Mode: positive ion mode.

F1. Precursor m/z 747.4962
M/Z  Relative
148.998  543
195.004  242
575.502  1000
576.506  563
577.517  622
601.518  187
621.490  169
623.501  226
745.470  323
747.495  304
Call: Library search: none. Formula: undetermined. Eluted at 9.6 min.

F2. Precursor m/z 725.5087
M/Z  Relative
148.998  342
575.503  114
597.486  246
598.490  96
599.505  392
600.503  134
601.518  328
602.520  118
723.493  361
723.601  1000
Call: Tentative composition C41H74O8P+. A better scan would help confirm this. Eluted at 9.6 min.

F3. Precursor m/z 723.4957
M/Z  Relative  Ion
148.998  1000  C2H7NaO4P+
549.488  510
575.501  284
595.474  424
597.486  557
598.493  260  C37H67NaO4+•
599.503  711  C37H68NaO4+
600.507  287
601.520  718  C37H70NaO4+
723.493  732  C39H73NaO8P+ (precursor)
Call: [M+Na]+ of C39H73O8P; a weak lead is 1-palmitoyl-2-linoleoyl-glycero-3-phosphoethanol, CCCCCC=CCC=CCCCCCCCC(=O)OC(COC(=O)CCCCCCCCCCCCCCC)COP(=O)(O)OCC or something close to it. Likely class: Glycerophospholipids. This ion alone may not settle the call. Eluted at 9.6 min.

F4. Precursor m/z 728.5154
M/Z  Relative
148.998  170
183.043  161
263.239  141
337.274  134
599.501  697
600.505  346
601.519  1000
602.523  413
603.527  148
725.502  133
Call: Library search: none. Formula: undetermined. Eluted at 9.7 min.

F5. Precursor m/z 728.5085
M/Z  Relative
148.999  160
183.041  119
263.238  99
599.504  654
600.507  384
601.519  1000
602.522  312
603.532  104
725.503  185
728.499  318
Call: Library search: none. Formula: undetermined. Eluted at 9.8 min.

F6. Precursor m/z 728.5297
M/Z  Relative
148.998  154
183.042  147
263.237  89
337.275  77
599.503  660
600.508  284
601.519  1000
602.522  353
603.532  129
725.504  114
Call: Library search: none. Formula: undetermined. Eluted at 9.9 min.

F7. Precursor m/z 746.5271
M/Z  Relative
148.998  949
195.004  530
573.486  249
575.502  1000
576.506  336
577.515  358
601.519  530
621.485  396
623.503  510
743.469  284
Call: Tentative composition C36H76NO14+. This spectrum alone may not be enough to confirm it. Eluted at 9.9 min.

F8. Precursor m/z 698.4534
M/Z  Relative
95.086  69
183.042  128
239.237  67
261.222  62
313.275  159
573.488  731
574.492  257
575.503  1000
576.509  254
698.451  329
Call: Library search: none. Formula: undetermined. Low-mass fragments fit 95.086 C7H11+. Eluted at 10.0 min.

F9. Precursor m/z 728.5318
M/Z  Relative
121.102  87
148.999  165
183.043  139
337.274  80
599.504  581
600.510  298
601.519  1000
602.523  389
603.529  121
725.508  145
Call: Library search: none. Formula: undetermined. Low-mass fragments fit 121.102 C9H13+. Eluted at 10.0 min.

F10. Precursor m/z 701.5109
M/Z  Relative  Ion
95.085  76  C7H11+
183.042  148  C5H12O5P+
239.238  92  C16H31O+
313.276  148
573.489  546  C37H65O4+
574.492  220
575.503  1000  C37H67O4+
576.508  356
577.516  232  C37H69O4+
698.450  86
Call: [M+H]+ of C39H73O8P; a weak lead is 1-palmitoyl-2-linoleoyl-glycero-3-phosphoethanol, CCCCCC=CCC=CCCCCCCCC(=O)OC(COC(=O)CCCCCCCCCCCCCCC)COP(=O)(O)OCC or something close to it. Likely class: Glycerophospholipids. Eluted at 10.1 min.
Candidates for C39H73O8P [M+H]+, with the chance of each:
- 1-palmitoyl-2-linoleoyl-glycero-3-phosphoethanol, CCCCCC=CCC=CCCCCCCCC(=O)OC(COC(=O)CCCCCCCCCCCCCCC)COP(=O)(O)OCC, p=0.55
- CCCCCC=CCC=CCCCCCCCC(=O)OCC(COP(=O)(O)OCC)OC(=O)CCCCCCCCCCCCCCC, p=0.13
- CCCCCC=CCC=CCCCCCCCC(=O)OC(COC(=O)C(C)CCCCCCCCCCCCC)COP(=O)(O)OCC, p=0.03
- something else, p=0.29

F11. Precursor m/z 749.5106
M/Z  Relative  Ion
148.998  1000  C2H7NaO4P+
575.502  459
576.508  221
577.519  254
601.520  251
621.484  269
622.486  168
623.499  428
747.492  501
749.509  626  C41H75NaO8P+ (precursor)
Call: Likely formula C41H75O8P ([M+Na]+, ion C41H75NaO8P+). Likely class: Glycerophospholipids. Eluted at 10.1 min.
Candidates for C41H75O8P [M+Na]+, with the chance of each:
- CCCCCC=CCC=CCCCCCCCC(=O)OC(COC(=O)CCCCCCCC=CCCCCCCCC)COP(=O)(O)OCC, p=0.30
- CCC=CCC=CCC=CCCCCCCCCCC(=O)OC(COC(=O)CCCCCCCCCCCCCCC)COP(=O)(O)OCC, p=0.08
- CCCC=CCC=CCCCCCCCC(=O)OC(COC(=O)CCCCCCCCCC=CCCCCCCCC)COP(=O)(O)OCC, p=0.04
- something else, p=0.58

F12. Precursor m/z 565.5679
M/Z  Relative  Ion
281.295  195  C18H37N2+
282.280  969  C18H36NO+
283.280  215
299.307  338  C18H39N2O+
309.326  175  C20H41N2+
310.312  1000  C20H40NO+
311.314  245
327.334  179
562.593  151
565.571  175  C36H73N2O2+ (precursor)
Call: [M+H]+ of C36H72N2O2; a weak lead is N-[2-(hexadecanoylamino)ethyl]octadecanamide, CCCCCCCCCCCCCCCCCC(=O)NCCNC(=O)CCCCCCCCCCCCCCC or something close to it. Likely class: Fatty Acyls. Eluted at 10.2 min.
Candidates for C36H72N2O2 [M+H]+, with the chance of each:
- N-[2-(hexadecanoylamino)ethyl]octadecanamide, CCCCCCCCCCCCCCCCCC(=O)NCCNC(=O)CCCCCCCCCCCCCCC, p=0.42
- something else, p=0.58

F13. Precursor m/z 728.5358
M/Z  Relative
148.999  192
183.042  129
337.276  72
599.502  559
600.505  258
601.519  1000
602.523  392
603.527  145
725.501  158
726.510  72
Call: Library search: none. Formula: undetermined. Eluted at 10.2 min.

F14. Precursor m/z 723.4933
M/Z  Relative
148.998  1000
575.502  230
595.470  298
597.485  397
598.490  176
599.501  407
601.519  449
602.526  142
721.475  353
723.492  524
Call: Composition C41H72O8P+; not identified further. A better scan would help confirm this. Eluted at 10.2 min.

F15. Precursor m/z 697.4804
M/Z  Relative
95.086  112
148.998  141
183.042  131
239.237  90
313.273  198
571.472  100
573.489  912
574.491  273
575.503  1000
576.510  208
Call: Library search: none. Candidate ion formulas, none certain: C37H71NaO8P+ (100% of fragment height). Low-mass fragments fit 95.086 C7H11+. Eluted at 10.5 min.

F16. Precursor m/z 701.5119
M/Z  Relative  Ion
95.086  72  C7H11+
183.041  165  C5H12O5P+
239.238  94  C16H31O+
313.277  152
573.490  670  C37H65O4+
574.491  284
575.504  1000  C37H67O4+
576.507  455
577.519  225  C37H69O4+
578.521  86
Call: [M+H]+ of C39H73O8P; a weak lead is 1-palmitoyl-2-linoleoyl-glycero-3-phosphoethanol, CCCCCC=CCC=CCCCCCCCC(=O)OC(COC(=O)CCCCCCCCCCCCCCC)COP(=O)(O)OCC or something close to it. Likely class: Glycerophospholipids. Eluted at 10.6 min.
Candidates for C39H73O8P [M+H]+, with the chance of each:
- 1-palmitoyl-2-linoleoyl-glycero-3-phosphoethanol, CCCCCC=CCC=CCCCCCCCC(=O)OC(COC(=O)CCCCCCCCCCCCCCC)COP(=O)(O)OCC, p=0.55
- CCCCCC=CCC=CCCCCCCCC(=O)OCC(COP(=O)(O)OCC)OC(=O)CCCCCCCCCCCCCCC, p=0.13
- CCCCCC=CCC=CCCCCCCCC(=O)OC(COC(=O)C(C)CCCCCCCCCCCCC)COP(=O)(O)OCC, p=0.03
- something else, p=0.29

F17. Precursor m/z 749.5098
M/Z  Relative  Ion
148.998  1000  C2H7NaO4P+
167.009  116
575.504  139
599.506  118  C39H67O4+
601.518  231
621.486  246
623.503  521
624.505  282
747.495  374
749.508  768  C41H75NaO8P+ (precursor)
Call: Likely formula C41H75O8P ([M+Na]+, ion C41H75NaO8P+). Eluted at 10.6 min.
Candidates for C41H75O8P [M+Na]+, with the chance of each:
- CCCCCC=CCC=CCCCCCCCC(=O)OC(COC(=O)CCCCCCCC=CCCCCCCCC)COP(=O)(O)OCC, p=0.30
- CCC=CCC=CCC=CCCCCCCCCCC(=O)OC(COC(=O)CCCCCCCCCCCCCCC)COP(=O)(O)OCC, p=0.17
- something else, p=0.53

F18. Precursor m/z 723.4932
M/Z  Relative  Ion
148.998  1000  C2H7NaO4P+
575.503  204
595.467  255
597.487  374
598.492  156
599.502  283  C37H68NaO4+
600.506  115
601.519  411  C37H70NaO4+
721.478  302
723.494  505  C39H73NaO8P+ (precursor)
Call: [M+Na]+ of C39H73O8P; a weak lead is CCCCCC=CCC=CCCCCCCCC(=O)OCC(COP(=O)(O)OCC)OC(=O)CCCCCCCCCCCCCCC or something close to it. Likely class: Glycerophospholipids. This ion alone may not settle the call. Eluted at 10.7 min.

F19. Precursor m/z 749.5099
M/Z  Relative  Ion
148.998  1000  C2H7NaO4P+
189.093  175
575.499  151  C35H68NaO4+
601.518  232
621.484  129
623.502  536
624.504  248
625.513  112
747.494  269
749.510  586  C41H75NaO8P+ (precursor)
Call: Likely formula C41H75O8P ([M+Na]+, ion C41H75NaO8P+). Eluted at 11.0 min.
Candidates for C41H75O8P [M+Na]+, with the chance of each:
- CCCCCC=CCC=CCCCCCCCC(=O)OC(COC(=O)CCCCCCCC=CCCCCCCCC)COP(=O)(O)OCC, p=0.30
- CCCCCC=CCC=CCC=CCCCCCCC(=O)OC(COC(=O)CCCCCCCCCCCCCCC)COP(=O)(O)OCC, p=0.09
- something else, p=0.61

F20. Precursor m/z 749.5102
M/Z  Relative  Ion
148.998  1000  C2H7NaO4P+
189.091  374  C12H13O2+
601.518  142
602.523  100
623.503  430
624.503  167
625.509  115
746.482  143
747.496  249
749.509  506  C41H75NaO8P+ (precursor)
Call: Likely formula C41H75O8P ([M+Na]+, ion C41H75NaO8P+). Likely class: Glycerophospholipids. Eluted at 11.1 min.
Candidates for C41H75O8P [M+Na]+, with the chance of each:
- CCCCCC=CCC=CCCCCCCCC(=O)OC(COC(=O)CCCCCCCC=CCCCCCCCC)COP(=O)(O)OCC, p=0.30
- CCC=CCC=CCC=CCCCCCCCCCC(=O)OC(COC(=O)CCCCCCCCCCCCCCC)COP(=O)(O)OCC, p=0.08
- CCCC=CCC=CCCCCCCCC(=O)OC(COC(=O)CCCCCCCCCC=CCCCCCCCC)COP(=O)(O)OCC, p=0.04
- something else, p=0.58

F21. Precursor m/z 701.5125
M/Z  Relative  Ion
148.997  61
183.042  133  C5H12O5P+
239.236  93  C16H31O+
263.239  85  C18H31O+
313.275  144  C19H37O3+
573.487  494  C37H65O4+
574.489  188
575.505  1000  C37H67O4+
576.508  357
577.519  241  C37H69O4+
Call: [M+H]+ of C39H73O8P; a weak lead is 1-palmitoyl-2-linoleoyl-glycero-3-phosphoethanol, CCCCCC=CCC=CCCCCCCCC(=O)OC(COC(=O)CCCCCCCCCCCCCCC)COP(=O)(O)OCC or something close to it. Likely class: Glycerophospholipids. Eluted at 11.2 min.
Candidates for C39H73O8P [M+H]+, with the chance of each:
- 1-palmitoyl-2-linoleoyl-glycero-3-phosphoethanol, CCCCCC=CCC=CCCCCCCCC(=O)OC(COC(=O)CCCCCCCCCCCCCCC)COP(=O)(O)OCC, p=0.54
- CCCCCC=CCC=CCCCCCCCC(=O)OCC(COP(=O)(O)OCC)OC(=O)CCCCCCCCCCCCCCC, p=0.13
- CCCCCC=CCC=CCCCCCCCC(=O)OC(COC(=O)C(C)CCCCCCCCCCCCC)COP(=O)(O)OCC, p=0.03
- something else, p=0.30

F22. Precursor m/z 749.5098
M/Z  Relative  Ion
148.999  1000
189.091  497  C12H13O2+
601.517  299
602.519  171
621.481  184
623.503  544
624.507  278
625.517  198  C39H70NaO4+
747.490  215
749.509  740  C41H75NaO8P+ (precursor)
Call: Likely formula C41H75O8P ([M+Na]+, ion C41H75NaO8P+). Likely class: Glycerophospholipids. Eluted at 11.2 min.
Candidates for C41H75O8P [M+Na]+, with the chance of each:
- CCCCCC=CCC=CCCCCCCCC(=O)OC(COC(=O)CCCCCCCC=CCCCCCCCC)COP(=O)(O)OCC, p=0.30
- CCC=CCC=CCC=CCCCCCCCCCC(=O)OC(COC(=O)CCCCCCCCCCCCCCC)COP(=O)(O)OCC, p=0.08
- CCCC=CCC=CCCCCCCCC(=O)OC(COC(=O)CCCCCCCCCC=CCCCCCCCC)COP(=O)(O)OCC, p=0.04
- something else, p=0.58

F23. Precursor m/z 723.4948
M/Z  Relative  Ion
148.998  1000  C2H7NaO4P+
575.505  210  C37H67O4+
576.507  114
595.473  215
597.489  538
598.491  173
599.502  209  C37H68NaO4+
601.521  302
721.478  301
723.496  527  C39H73NaO8P+ (precursor)
Call: [M+Na]+ of C39H73O8P; a weak lead is 1-palmitoyl-2-linoleoyl-glycero-3-phosphoethanol, CCCCCC=CCC=CCCCCCCCC(=O)OC(COC(=O)CCCCCCCCCCCCCCC)COP(=O)(O)OCC or something close to it. Eluted at 11.2 min.

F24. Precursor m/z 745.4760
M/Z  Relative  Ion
148.998  1000  C2H7NaO4P+
465.240  150
467.252  107  C23H41NaO6P+
601.519  301
619.472  311
621.483  162  C39H66NaO4+
623.503  429  C39H68NaO4+
624.499  142
743.461  346
745.479  886  C41H71NaO8P+ (precursor)
Call: Tentative composition C41H71NaO8P+. This ion alone may not settle the call. Eluted at 11.5 min.

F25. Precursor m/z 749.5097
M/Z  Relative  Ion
148.998  1000  C2H7NaO4P+
465.236  80  C23H39NaO6P+
601.518  207
603.534  78
623.504  456
624.507  169
625.515  182  C39H70NaO4+
746.479  355
747.496  398
749.511  549  C41H75NaO8P+ (precursor)
Call: Likely formula C41H75O8P ([M+Na]+, ion C41H75NaO8P+). Likely class: Glycerophospholipids. Eluted at 11.7 min.
Candidates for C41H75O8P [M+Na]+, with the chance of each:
- CCCCCC=CCC=CCCCCCCCC(=O)OC(COC(=O)CCCCCCCC=CCCCCCCCC)COP(=O)(O)OCC, p=0.30
- CCC=CCC=CCC=CCCCCCCCCCC(=O)OC(COC(=O)CCCCCCCCCCCCCCC)COP(=O)(O)OCC, p=0.08
- CCCC=CCC=CCCCCCCCC(=O)OC(COC(=O)CCCCCCCCCC=CCCCCCCCC)COP(=O)(O)OCC, p=0.04
- something else, p=0.58

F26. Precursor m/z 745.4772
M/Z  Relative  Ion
148.998  762  C2H7NaO4P+
301.212  77  C18H30NaO2+
601.520  161
619.472  155
620.468  81
621.488  131  C39H66NaO4+
623.500  253  C39H68NaO4+
624.508  98  C39H69NaO4+•
743.463  307
745.479  1000  C41H71NaO8P+ (precursor)
Call: Tentative composition C41H71NaO8P+. A better scan would help confirm this. Eluted at 11.7 min.
Candidates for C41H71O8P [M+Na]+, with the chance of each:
- CCC=CCC=CCC=CCCCCCCCC(=O)OC(COC(=O)CCCCCCCC=CCC=CCCCCC)COP(=O)(O)OCC, p=0.23
- something else, p=0.77

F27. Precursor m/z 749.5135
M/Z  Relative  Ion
148.998  1000  C2H7NaO4P+
601.523  235
602.528  170
603.532  179
623.500  416
624.503  249
625.519  208  C39H70NaO4+
746.480  470
747.490  407
749.509  818  C41H75NaO8P+ (precursor)
Call: Likely formula C41H75O8P ([M+Na]+, ion C41H75NaO8P+). Likely class: Glycerophospholipids. A better scan would help confirm this. Eluted at 11.7 min.
Candidates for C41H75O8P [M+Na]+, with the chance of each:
- CCCCCC=CCC=CCCCCCCCC(=O)OC(COC(=O)CCCCCCCC=CCCCCCCCC)COP(=O)(O)OCC, p=0.30
- CCC=CCC=CCC=CCCCCCCCCCC(=O)OC(COC(=O)CCCCCCCCCCCCCCC)COP(=O)(O)OCC, p=0.07
- CCCC=CCC=CCCCCCCCC(=O)OC(COC(=O)CCCCCCCCCC=CCCCCCCCC)COP(=O)(O)OCC, p=0.03
- something else, p=0.60

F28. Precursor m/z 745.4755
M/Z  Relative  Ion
148.997  549  C2H7NaO4P+
465.237  122  C23H39NaO6P+
467.252  106  C23H41NaO6P+
601.520  145
619.473  203
620.473  121
621.483  88  C39H66NaO4+
623.497  255
743.462  297
745.476  1000  C41H71NaO8P+ (precursor)
Call: Likely formula C41H71O8P ([M+Na]+, ion C41H71NaO8P+). A better scan would help confirm this. Eluted at 11.8 min.
Candidates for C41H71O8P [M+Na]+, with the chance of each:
- CCC=CCC=CCC=CCCCCCCCC(=O)OC(COC(=O)CCCCCCCC=CCC=CCCCCC)COP(=O)(O)OCC, p=0.30
- something else, p=0.70

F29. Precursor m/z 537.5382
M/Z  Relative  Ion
281.297  124  C18H37N2+
282.281  1000  C18H36NO+
283.283  221
284.285  27
299.307  266  C18H39N2O+
300.311  46
535.328  59
537.536  31  C34H69N2O2+ (precursor)
Call: [M+H]+ of C34H68N2O2; a weak lead is N-[2-(hexadecanoylamino)ethyl]hexadecanamide, CCCCCCCCCCCCCCCC(=O)NCCNC(=O)CCCCCCCCCCCCCCC or something close to it. Likely class: Fatty Acyls. Eluted at 12.0 min.
Candidates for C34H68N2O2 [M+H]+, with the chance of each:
- N-[2-(hexadecanoylamino)ethyl]hexadecanamide, CCCCCCCCCCCCCCCC(=O)NCCNC(=O)CCCCCCCCCCCCCCC, p=0.68
- something else, p=0.32

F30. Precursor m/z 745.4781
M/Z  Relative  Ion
148.997  548  C2H7NaO4P+
465.241  75
467.253  75
601.522  189  C39H69O4+
602.529  71  C39H70O4+•
619.470  124
621.485  68  C39H66NaO4+
623.503  152  C39H68NaO4+
743.461  368
745.478  1000  C41H71NaO8P+ (precursor)
Call: Likely formula C41H71O8P ([M+Na]+, ion C41H71NaO8P+). A better scan would help confirm this. Eluted at 12.0 min.
Candidates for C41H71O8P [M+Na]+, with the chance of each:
- CCC=CCC=CCC=CCCCCCCCC(=O)OC(COC(=O)CCCCCCCC=CCC=CCCCCC)COP(=O)(O)OCC, p=0.26
- something else, p=0.74

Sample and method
Mass spectrometer: maXis
Sample metadata: run type: blank; method: solvent blank
Title: GFOP - Food - Plate2 fruit vegetable
Repository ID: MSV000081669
